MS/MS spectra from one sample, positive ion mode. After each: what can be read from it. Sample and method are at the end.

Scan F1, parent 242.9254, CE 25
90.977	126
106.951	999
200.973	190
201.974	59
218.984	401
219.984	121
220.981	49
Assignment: Likely inorganic or metal-containing ion. Confidence 0.80.

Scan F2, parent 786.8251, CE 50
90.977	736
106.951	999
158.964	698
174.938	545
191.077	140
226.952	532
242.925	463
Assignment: Probably not a sample metabolite as such: salt cluster ion, C11H7O18F6Na9K+. Confidence 0.91.

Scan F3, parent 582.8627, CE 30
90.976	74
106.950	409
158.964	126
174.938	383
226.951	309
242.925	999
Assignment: Likely inorganic or metal-containing ion. Confidence 0.80.

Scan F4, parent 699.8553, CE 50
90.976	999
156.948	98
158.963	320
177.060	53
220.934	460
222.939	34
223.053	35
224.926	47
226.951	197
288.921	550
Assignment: Likely inorganic or metal-containing ion. Confidence 0.65.

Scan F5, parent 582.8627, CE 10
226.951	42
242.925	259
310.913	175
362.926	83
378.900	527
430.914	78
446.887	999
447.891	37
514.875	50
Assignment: Likely inorganic or metal-containing ion. Confidence 0.80.

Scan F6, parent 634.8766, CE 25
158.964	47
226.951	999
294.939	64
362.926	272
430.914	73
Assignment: Likely inorganic or metal-containing ion. Confidence 0.80.

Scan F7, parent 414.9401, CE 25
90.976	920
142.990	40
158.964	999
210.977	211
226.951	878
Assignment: Likely inorganic or metal-containing ion. Confidence 0.80.

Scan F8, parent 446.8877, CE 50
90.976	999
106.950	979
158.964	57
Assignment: Likely inorganic or metal-containing ion. Confidence 0.80.

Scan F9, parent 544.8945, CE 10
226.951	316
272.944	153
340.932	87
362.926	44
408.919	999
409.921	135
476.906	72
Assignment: Likely inorganic or metal-containing ion. Confidence 0.80.

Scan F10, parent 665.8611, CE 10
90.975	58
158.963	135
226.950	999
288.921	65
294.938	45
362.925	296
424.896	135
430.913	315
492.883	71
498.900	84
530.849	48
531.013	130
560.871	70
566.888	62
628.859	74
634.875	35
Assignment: Likely inorganic or metal-containing ion. Confidence 0.80.

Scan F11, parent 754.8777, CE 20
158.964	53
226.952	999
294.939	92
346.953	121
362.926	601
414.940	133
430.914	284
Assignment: Probably not a sample metabolite as such: salt cluster ion, C13H17O20Na8K2+. Confidence 0.77.

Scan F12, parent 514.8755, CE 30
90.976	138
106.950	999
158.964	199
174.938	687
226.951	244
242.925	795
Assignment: Likely inorganic or metal-containing ion. Confidence 0.80.

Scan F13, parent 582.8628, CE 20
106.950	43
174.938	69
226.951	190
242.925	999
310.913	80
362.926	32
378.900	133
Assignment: Likely inorganic or metal-containing ion. Confidence 0.80.

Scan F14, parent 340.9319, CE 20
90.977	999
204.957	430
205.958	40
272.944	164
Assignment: Likely inorganic or metal-containing ion. Confidence 0.80.

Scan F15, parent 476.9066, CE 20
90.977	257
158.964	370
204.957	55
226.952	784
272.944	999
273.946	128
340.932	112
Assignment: Likely inorganic or metal-containing ion. Confidence 0.80.

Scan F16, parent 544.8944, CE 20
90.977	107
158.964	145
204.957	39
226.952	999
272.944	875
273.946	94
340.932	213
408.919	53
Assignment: Likely inorganic or metal-containing ion. Confidence 0.80.

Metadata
Study organism: Homo sapiens
Study: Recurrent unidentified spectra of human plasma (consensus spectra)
